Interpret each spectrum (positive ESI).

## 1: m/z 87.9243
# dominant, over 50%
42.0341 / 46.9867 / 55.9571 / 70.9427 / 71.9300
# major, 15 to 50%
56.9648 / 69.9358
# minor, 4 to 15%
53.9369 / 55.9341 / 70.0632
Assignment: Reads as inorganic or metal-containing ion.

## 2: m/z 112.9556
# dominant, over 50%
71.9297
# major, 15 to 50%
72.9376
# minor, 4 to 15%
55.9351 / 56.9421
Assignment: Reads as inorganic or metal-containing ion.

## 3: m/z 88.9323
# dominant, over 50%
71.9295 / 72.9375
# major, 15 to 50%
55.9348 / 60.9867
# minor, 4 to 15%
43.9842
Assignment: Reads as inorganic or metal-containing ion.

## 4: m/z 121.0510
# dominant, over 50%
94.0401 [C4H4N3+ (loss of HCN)] / 121.0506 [C5H5N4+ (precursor)]
# major, 15 to 50%
67.0293 [C3H3N2+ (loss of C2H2N2)]
# minor, 4 to 15%
52.0190 [C3H2N+ (loss of C2H3N3)] / 79.9426
# trace, up to 4%
60.9860
Assignment: [M+H]+ of C5H4N4, probably Purine, c1ncc2nc[nH]c2n1.
Possible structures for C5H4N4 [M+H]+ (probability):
Purine, c1ncc2nc[nH]c2n1: 0.80
4-aminopyrimidine-5-carbonitrile, N#Cc1cncnc1N: 0.04
1H-pyrrolo[2,3-d]imidazol-5-imine, N=C1C=c2[nH]cnc2=N1: 0.03
not listed: 0.13

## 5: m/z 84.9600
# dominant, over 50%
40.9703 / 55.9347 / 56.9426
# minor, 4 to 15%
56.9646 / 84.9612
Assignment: Reads as inorganic or metal-containing ion.

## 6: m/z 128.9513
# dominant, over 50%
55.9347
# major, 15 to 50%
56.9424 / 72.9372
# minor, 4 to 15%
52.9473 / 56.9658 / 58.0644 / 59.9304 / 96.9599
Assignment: Reads as inorganic or metal-containing ion.

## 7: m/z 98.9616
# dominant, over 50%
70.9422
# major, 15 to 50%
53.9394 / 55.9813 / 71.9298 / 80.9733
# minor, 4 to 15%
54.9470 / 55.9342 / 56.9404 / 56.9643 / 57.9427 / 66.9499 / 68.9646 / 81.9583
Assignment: Reads as inorganic or metal-containing ion.

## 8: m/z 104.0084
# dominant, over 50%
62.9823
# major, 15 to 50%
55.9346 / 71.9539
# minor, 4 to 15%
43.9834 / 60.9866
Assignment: Reads as inorganic or metal-containing ion.

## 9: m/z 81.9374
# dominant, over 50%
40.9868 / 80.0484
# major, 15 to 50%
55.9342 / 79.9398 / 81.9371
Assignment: Reads as inorganic or metal-containing ion.

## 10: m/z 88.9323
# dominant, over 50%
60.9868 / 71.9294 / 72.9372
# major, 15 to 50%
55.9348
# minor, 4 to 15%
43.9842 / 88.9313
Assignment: Reads as inorganic or metal-containing ion.

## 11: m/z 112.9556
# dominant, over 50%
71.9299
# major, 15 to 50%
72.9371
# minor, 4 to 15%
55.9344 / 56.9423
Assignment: Reads as inorganic or metal-containing ion.

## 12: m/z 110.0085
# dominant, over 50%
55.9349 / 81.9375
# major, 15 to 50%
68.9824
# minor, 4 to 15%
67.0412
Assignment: Reads as inorganic or metal-containing ion.

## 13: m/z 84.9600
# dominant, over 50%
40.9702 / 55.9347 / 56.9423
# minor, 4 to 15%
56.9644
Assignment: Reads as inorganic or metal-containing ion.

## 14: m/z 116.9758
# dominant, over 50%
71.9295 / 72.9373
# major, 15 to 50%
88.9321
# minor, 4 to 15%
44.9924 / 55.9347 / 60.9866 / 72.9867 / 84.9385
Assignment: Reads as inorganic or metal-containing ion.

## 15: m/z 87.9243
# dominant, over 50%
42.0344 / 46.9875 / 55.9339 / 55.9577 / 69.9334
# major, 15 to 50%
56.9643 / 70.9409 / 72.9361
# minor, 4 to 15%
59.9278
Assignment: Reads as inorganic or metal-containing ion.

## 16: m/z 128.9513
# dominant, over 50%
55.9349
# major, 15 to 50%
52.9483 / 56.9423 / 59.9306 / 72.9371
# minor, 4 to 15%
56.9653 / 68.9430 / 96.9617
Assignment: Reads as inorganic or metal-containing ion.

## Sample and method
Sample origin: Homo sapiens
MS platform: 6545 Q-TOF LC/MS
Sample metadata: dose: 40 uL injection
Data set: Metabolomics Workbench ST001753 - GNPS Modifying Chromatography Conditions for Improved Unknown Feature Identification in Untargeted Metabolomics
